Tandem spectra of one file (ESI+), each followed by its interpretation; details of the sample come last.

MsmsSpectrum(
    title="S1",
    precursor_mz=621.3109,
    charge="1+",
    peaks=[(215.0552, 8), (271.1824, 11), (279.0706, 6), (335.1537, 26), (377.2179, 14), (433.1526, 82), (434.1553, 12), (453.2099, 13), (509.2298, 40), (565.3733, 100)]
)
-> The ion is C33H51O7P2+. A better scan would help confirm this. It comes off at 39.3 min.

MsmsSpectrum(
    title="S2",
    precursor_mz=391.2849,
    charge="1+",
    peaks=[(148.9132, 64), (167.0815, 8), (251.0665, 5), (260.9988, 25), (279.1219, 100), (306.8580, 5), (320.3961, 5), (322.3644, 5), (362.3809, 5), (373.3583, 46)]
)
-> Tentative composition C24H39O4+. A better scan would help confirm this. Some main peaks are unassigned, so the spectrum may be mixed. It comes off at 40.0 min.

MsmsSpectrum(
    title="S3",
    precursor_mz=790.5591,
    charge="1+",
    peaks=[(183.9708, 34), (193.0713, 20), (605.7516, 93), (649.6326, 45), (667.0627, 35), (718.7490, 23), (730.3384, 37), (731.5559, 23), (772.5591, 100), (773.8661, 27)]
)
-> Tentative composition C42H81NO10P+. A better scan would help confirm this. It comes off at 40.4 min.

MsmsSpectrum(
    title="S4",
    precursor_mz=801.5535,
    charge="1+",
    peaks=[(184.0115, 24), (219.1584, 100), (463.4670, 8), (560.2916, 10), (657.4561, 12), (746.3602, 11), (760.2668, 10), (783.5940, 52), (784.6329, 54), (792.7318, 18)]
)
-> Tentative composition C48H73N4O6+. This ion alone may not settle the call. It comes off at 40.5 min.

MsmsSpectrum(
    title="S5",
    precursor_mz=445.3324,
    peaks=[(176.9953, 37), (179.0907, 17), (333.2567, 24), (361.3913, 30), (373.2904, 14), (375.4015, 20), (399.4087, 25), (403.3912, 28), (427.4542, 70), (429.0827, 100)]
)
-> Tentative composition C28H45O4+. A better scan would help confirm this. Some main peaks are unassigned, so the spectrum may be mixed. It comes off at 40.6 min.

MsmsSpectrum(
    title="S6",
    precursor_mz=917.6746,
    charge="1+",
    peaks=[(469.3875, 44, "C28H53O5+"), (470.4228, 100), (471.4086, 52), (755.6207, 4), (806.6079, 8, "C47H85NO7P+"), (849.3999, 7), (879.5344, 4), (881.4991, 44), (899.4091, 9), (901.0009, 6)]
)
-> Tentative composition C53H94N2O8P+. (p = 0.55). It comes off at 41.1 min.

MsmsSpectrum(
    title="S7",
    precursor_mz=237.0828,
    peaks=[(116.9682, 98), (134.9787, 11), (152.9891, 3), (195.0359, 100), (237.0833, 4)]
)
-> Reads as calcium adduct ion (CaC8H21O3S+). (p = 0.93). It comes off at 41.1 min.

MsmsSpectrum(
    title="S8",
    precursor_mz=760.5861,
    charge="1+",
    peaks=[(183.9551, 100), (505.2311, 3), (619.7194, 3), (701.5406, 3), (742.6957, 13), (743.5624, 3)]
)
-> Tentative composition C42H83NO8P+. A better scan would help confirm this. (p = 0.87). It comes off at 41.2 min.

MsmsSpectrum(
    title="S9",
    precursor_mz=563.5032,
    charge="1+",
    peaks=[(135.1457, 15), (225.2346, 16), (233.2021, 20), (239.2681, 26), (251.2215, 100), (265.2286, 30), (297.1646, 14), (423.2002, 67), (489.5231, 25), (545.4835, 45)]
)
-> The ion is C36H67O4+. A better scan would help confirm this. It comes off at 41.4 min.

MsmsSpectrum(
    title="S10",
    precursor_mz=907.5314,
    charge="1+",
    peaks=[(282.9359, 19), (625.5566, 11, "C42H73O3+"), (647.5087, 100, "C36H71O9+"), (665.5947, 2), (907.5333, 2, "C47H81NaO13P+ precursor")]
)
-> A weak lead: PI 38:5, C47H81O13P, [M+Na]+. (p = 0.58). It comes off at 41.5 min.

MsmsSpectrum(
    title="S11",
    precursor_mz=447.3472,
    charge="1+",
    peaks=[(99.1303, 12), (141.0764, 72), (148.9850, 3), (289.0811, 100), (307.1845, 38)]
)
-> Tentative composition C28H47O4+. Some main peaks are unassigned, so the spectrum may be mixed. It comes off at 41.9 min.

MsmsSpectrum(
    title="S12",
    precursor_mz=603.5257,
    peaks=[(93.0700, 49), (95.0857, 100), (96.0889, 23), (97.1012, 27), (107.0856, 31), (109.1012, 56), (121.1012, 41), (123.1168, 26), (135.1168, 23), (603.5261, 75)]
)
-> Fragments with one fitting formula: 135.1168 C10H15+, 123.1168 C9H15+, 121.1012 C9H13+, 109.1012 C8H13+, 107.0856 C8H11+, 97.1012 C7H13+, 95.0857 C7H11+, 93.0700 C7H9+. It comes off at 42.0 min.

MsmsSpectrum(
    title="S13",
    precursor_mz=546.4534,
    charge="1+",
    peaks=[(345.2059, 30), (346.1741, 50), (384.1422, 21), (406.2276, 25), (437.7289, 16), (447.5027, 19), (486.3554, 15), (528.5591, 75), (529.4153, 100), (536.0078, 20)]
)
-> Tentative composition C34H60NO4+. It comes off at 42.1 min.

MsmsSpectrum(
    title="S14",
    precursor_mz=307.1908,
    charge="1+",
    peaks=[(99.0242, 3), (149.0240, 100, "C8H5O3+"), (167.1471, 16), (289.0369, 22), (296.7278, 2)]
)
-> Likely formula C18H26O4 ([M+H]+, ion C18H27O4+). Likely class: Benzene and substituted derivatives. (p = 0.77). It comes off at 42.2 min.
Candidates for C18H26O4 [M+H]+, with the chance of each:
  Dipentyl phthalate, CCCCCOC(=O)c1ccccc1C(=O)OCCCCC (0.30)
  Monoisodecyl phthalate, CC(C)CCCCCCCOC(=O)c1ccccc1C(=O)O (0.04)
  2-{[(6-ethyloctyl)oxy]carbonyl}benzoic acid, CCC(CC)CCCCCOC(=O)c1ccccc1C(=O)O (0.03)
  other (0.63)

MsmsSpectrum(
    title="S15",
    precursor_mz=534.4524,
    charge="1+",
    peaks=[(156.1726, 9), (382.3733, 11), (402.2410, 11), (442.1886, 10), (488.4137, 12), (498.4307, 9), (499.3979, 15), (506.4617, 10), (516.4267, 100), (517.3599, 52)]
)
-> Tentative composition C33H60NO4+. It comes off at 42.3 min.

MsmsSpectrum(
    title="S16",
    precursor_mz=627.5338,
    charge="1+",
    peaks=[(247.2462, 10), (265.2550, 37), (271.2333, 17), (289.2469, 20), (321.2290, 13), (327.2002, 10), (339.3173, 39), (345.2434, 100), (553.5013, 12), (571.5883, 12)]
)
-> The ion is C41H71O4+. A better scan would help confirm this. It comes off at 42.8 min.

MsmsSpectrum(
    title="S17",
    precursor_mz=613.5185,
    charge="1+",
    peaks=[(91.0543, 70, "C7H7+"), (93.0700, 33, "C7H9+"), (95.0856, 97, "C7H11+"), (105.0699, 55, "C8H9+"), (109.1011, 45, "C8H13+"), (119.0855, 65, "C9H11+"), (131.0852, 24, "C10H11+"), (133.1010, 41, "C10H13+"), (203.1790, 24, "C15H23+"), (327.2894, 100, "C20H39O3+")]
)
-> Tentative composition C40H69O4+. It comes off at 43.0 min.

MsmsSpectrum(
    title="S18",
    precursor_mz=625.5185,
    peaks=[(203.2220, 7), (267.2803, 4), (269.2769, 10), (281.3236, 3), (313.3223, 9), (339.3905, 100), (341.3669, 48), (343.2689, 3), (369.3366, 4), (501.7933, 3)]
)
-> The ion is C41H69O4+. A better scan would help confirm this. Some main peaks are unassigned, so the spectrum may be mixed. It comes off at 43.0 min.

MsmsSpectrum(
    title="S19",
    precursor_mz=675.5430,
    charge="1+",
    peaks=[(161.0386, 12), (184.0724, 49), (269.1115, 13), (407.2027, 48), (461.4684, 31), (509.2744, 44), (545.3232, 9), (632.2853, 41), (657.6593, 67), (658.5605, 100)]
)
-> Tentative composition C37H76N2O6P+. It comes off at 43.0 min.

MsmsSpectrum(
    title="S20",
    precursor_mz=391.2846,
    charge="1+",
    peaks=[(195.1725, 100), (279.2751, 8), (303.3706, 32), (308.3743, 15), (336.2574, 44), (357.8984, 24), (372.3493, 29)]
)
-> Tentative composition C24H39O4+. Some main peaks are unassigned, so the spectrum may be mixed. It comes off at 43.3 min.

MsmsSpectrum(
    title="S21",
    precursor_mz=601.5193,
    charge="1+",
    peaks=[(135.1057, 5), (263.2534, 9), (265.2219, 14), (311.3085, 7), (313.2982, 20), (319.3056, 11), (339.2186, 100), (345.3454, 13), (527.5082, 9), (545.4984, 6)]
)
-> Tentative composition C39H69O4+. Some main peaks are unassigned, so the spectrum may be mixed. It comes off at 43.6 min.

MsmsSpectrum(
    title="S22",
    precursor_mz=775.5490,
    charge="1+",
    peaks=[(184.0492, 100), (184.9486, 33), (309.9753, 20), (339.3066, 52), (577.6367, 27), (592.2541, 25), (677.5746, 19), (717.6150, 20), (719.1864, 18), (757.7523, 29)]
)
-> Tentative composition C42H80O10P+. It comes off at 43.9 min.

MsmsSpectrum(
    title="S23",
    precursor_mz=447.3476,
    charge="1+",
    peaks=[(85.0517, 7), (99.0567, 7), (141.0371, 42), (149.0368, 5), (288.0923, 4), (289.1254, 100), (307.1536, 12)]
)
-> Tentative composition C28H47O4+. A better scan would help confirm this. Some main peaks are unassigned, so the spectrum may be mixed. It comes off at 44.0 min.

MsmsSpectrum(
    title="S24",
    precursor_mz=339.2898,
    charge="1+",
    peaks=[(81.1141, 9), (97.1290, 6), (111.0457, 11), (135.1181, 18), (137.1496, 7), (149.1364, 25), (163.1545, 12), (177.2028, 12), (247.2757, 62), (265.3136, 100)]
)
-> The ion is C21H39O3+. A better scan would help confirm this. It comes off at 44.3 min.

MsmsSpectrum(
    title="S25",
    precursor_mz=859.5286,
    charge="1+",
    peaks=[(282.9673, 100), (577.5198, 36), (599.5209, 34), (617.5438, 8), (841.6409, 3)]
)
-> Tentative composition C43H81NaO13P+. A better scan would help confirm this. It comes off at 44.5 min.

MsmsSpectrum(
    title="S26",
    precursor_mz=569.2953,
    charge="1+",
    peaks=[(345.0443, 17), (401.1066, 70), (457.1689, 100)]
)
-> Formula candidates: C29H45O11+ 0.68. If right, neutral C29H44O11, [M+H]+. If C29H45O11+: main product ions: 457.1689 C21H29O11+, 401.1066 C17H21O11+, 345.0443 C13H13O11+. It comes off at 44.5 min.

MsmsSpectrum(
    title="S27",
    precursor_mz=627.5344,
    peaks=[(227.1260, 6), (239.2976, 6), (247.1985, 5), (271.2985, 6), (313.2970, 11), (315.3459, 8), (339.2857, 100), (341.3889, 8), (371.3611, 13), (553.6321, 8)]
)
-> Tentative composition C41H71O4+. Some main peaks are unassigned, so the spectrum may be mixed. It comes off at 44.9 min.

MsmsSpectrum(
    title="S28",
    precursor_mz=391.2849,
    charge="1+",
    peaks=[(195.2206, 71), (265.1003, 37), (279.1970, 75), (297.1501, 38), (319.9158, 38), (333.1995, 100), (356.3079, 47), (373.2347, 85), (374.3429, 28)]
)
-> Likely formula C24H38O4 ([M+H]+, ion C24H39O4+). Some main peaks are unassigned, so the spectrum may be mixed. It comes off at 45.4 min.

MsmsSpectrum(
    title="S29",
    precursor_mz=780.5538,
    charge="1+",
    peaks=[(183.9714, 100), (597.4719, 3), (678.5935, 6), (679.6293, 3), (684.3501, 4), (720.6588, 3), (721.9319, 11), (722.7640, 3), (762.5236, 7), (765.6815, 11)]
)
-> Tentative composition C44H79NO8P+. Some main peaks are unassigned, so the spectrum may be mixed. It comes off at 45.7 min.

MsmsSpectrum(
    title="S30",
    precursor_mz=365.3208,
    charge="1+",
    peaks=[(95.0857, 5, "C7H11+"), (97.1014, 1, "C7H13+"), (109.1013, 3, "C8H13+"), (111.1170, 1, "C8H15+"), (123.1168, 2, "C9H15+"), (157.1011, 22, "C12H13+"), (159.1167, 27, "C12H15+"), (171.1168, 2, "C13H15+"), (197.1323, 2, "C15H17+"), (365.3201, 100, "C27H41+ precursor")]
)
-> Tentative composition C27H41+. (p = 0.78). It comes off at 45.9 min.

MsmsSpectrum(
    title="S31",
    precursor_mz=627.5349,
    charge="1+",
    peaks=[(91.0544, 25, "C7H7+"), (95.0857, 46, "C7H11+"), (105.0700, 22, "C8H9+"), (109.1013, 30, "C8H13+"), (119.0856, 29, "C9H11+"), (121.1013, 20, "C9H13+"), (133.1012, 22, "C10H13+"), (203.1794, 20, "C15H23+"), (341.3050, 100, "C21H41O3+"), (627.5336, 47, "C41H71O4+ precursor")]
)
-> Tentative composition C41H71O4+. It comes off at 46.2 min.

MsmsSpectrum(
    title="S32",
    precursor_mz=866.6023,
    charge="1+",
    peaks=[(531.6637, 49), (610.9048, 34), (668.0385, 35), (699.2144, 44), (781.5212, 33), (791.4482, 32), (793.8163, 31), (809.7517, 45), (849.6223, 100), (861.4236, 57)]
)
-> Tentative composition C47H85N3O9P+. This ion alone may not settle the call. Some main peaks are unassigned, so the spectrum may be mixed. It comes off at 46.4 min.

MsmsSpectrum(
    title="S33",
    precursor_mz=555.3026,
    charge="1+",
    peaks=[(367.1459, 6, "C22H24O3P+"), (387.1146, 25, "C24H20O3P+"), (443.1772, 83, "C28H28O3P+"), (499.2398, 100, "C32H36O3P+")]
)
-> Likely formula C36H43O3P ([M+H]+, ion C36H44O3P+). Likely class: Benzene and substituted derivatives. (p = 0.86). It comes off at 46.6 min.

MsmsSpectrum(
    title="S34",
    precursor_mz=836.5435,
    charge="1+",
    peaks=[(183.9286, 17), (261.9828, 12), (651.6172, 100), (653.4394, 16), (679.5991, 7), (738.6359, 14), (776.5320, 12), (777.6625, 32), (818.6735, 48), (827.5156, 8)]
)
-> The ion is C46H79NO10P+. A better scan would help confirm this. Some main peaks are unassigned, so the spectrum may be mixed. It comes off at 47.2 min.

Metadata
Organism: Homo sapiens
Instrument: LTQ Orbitrap Velos
Preparation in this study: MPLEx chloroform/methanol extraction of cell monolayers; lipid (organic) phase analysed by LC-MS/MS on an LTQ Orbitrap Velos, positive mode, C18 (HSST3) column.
Time: 12 h
Material: cultured lung cells, lipid extract
Extract: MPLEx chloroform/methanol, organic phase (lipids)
Treatment: mock infection
Method: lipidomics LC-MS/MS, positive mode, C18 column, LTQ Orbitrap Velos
Strain: Calu-3
Title: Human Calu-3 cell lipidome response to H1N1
